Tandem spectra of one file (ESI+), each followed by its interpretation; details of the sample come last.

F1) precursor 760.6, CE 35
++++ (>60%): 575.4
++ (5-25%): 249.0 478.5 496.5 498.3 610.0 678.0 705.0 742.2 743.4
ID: Tentative composition C42H83NO8P+. This scan alone may not settle the call. tR 35.7 min.

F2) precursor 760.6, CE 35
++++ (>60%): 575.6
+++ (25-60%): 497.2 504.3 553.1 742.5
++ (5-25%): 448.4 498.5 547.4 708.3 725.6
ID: Tentative composition C42H83NO8P+. This scan alone may not settle the call. tR 35.8 min.

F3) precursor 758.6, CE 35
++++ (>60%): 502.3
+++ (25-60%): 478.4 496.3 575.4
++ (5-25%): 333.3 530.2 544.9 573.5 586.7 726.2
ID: Tentative composition C42H81NO8P+. tR 35.9 min.

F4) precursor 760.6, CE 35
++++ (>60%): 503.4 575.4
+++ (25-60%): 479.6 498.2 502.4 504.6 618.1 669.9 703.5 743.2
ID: Tentative composition C42H83NO8P+. This scan alone may not settle the call. tR 35.9 min.

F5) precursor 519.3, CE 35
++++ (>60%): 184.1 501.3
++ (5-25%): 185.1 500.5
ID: Tentative composition C26H49NO7P+. The selected precursor is its M+1 isotope peak. tR 35.9 min.

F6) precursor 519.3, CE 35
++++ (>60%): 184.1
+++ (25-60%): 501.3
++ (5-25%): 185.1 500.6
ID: A weak lead: LPC 18:3, C26H48NO7P, [M+H]+. The selected precursor is its M+1 isotope peak. tR 36.0 min.

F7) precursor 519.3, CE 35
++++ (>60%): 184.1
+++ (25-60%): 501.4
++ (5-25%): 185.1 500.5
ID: Ion formula C26H49NO7P+; adduct and structure open. The selected precursor is its M+1 isotope peak. tR 36.0 min.

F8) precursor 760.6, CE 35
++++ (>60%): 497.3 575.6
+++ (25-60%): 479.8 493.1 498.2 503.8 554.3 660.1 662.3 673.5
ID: Tentative composition C42H83NO8P+. This scan alone may not settle the call. tR 36.0 min.

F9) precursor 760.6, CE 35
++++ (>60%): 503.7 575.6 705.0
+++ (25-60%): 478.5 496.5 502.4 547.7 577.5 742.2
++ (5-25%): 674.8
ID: Tentative composition C42H83NO8P+. This scan alone may not settle the call. tR 36.1 min.

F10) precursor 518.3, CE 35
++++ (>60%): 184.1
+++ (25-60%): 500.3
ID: Ion formula C26H49NO7P+; adduct and structure open. This scan alone may not settle the call. tR 36.1 min.

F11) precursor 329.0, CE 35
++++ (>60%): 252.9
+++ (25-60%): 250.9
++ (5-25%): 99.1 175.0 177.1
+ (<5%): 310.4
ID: Reads as inorganic or metal-containing ion. tR 36.2 min.

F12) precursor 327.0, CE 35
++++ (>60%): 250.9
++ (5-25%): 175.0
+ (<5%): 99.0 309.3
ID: Reads as inorganic or metal-containing ion. tR 36.2 min.

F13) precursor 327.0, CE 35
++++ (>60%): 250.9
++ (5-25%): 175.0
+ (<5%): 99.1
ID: Reads as inorganic or metal-containing ion. This scan alone may not settle the call. tR 36.2 min.

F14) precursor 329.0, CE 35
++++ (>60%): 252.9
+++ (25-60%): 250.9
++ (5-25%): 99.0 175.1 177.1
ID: Reads as inorganic or metal-containing ion. This scan alone may not settle the call. tR 36.2 min.

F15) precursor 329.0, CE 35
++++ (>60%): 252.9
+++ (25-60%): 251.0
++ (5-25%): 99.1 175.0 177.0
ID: Reads as inorganic or metal-containing ion. tR 36.2 min.

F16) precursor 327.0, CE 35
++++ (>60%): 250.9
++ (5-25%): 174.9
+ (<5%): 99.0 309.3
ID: Reads as inorganic or metal-containing ion. tR 36.2 min.

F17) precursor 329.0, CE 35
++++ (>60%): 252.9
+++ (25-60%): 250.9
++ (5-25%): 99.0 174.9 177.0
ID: Reads as inorganic or metal-containing ion. tR 36.2 min.

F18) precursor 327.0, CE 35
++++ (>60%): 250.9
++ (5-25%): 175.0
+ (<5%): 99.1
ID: Reads as inorganic or metal-containing ion. tR 36.3 min.

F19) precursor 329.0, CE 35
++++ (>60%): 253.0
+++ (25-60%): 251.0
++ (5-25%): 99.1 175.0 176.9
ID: Reads as inorganic or metal-containing ion. This scan alone may not settle the call. tR 36.3 min.

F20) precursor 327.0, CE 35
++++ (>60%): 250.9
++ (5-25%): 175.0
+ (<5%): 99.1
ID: Reads as inorganic or metal-containing ion. This scan alone may not settle the call. tR 36.3 min.

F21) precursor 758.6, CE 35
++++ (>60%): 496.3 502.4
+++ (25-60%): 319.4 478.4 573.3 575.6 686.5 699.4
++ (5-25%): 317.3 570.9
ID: Tentative composition C42H81NO8P+. This scan alone may not settle the call. tR 36.3 min.

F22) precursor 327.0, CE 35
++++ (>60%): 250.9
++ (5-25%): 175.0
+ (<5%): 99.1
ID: Reads as inorganic or metal-containing ion. tR 36.3 min.

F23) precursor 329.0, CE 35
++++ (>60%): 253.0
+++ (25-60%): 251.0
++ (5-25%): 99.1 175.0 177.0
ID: Reads as inorganic or metal-containing ion. This scan alone may not settle the call. tR 36.3 min.

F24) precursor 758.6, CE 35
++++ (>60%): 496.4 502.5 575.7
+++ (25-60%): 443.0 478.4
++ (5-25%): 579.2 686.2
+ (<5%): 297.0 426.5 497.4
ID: Tentative composition C42H81NO8P+. This scan alone may not settle the call. tR 36.3 min.

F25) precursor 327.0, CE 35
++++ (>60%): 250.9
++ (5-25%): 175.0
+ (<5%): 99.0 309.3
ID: Reads as inorganic or metal-containing ion. This scan alone may not settle the call. tR 36.4 min.

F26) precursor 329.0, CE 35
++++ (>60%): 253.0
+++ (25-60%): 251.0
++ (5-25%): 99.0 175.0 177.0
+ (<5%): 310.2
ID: Reads as inorganic or metal-containing ion. tR 36.4 min.

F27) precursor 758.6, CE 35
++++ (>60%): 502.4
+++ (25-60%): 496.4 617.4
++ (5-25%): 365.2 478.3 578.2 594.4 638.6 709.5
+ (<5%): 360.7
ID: Tentative composition C42H81NO8P+. This scan alone may not settle the call. tR 36.4 min.

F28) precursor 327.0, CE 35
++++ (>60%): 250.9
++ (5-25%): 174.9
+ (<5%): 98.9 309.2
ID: Reads as inorganic or metal-containing ion. tR 36.4 min.

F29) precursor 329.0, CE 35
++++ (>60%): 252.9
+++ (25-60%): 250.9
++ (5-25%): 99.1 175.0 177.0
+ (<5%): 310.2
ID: Reads as inorganic or metal-containing ion. This scan alone may not settle the call. tR 36.4 min.

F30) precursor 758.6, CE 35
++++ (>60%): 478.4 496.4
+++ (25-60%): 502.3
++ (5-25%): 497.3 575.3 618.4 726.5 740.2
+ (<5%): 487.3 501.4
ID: Tentative composition C42H81NO8P+. This scan alone may not settle the call. tR 36.4 min.

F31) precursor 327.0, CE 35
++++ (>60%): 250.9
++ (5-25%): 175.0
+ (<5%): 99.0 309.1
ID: Reads as inorganic or metal-containing ion. tR 36.4 min.

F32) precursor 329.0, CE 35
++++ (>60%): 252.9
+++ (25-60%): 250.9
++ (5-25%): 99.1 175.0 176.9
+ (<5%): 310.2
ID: Reads as inorganic or metal-containing ion. tR 36.4 min.

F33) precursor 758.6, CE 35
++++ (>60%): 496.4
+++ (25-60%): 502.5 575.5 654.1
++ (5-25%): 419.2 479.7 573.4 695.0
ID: Tentative composition C42H81NO8P+. This scan alone may not settle the call. tR 36.4 min.

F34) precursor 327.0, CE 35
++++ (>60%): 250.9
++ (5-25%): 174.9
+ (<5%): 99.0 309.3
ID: Reads as inorganic or metal-containing ion. tR 36.4 min.

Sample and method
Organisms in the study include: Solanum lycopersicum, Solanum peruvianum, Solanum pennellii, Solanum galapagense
Acquired on: LTQ-FT (Thermo Fisher Scientific)
Run details: organism: Solanum peruvianum; tissue: fruit; cultivar: LA3858
Study: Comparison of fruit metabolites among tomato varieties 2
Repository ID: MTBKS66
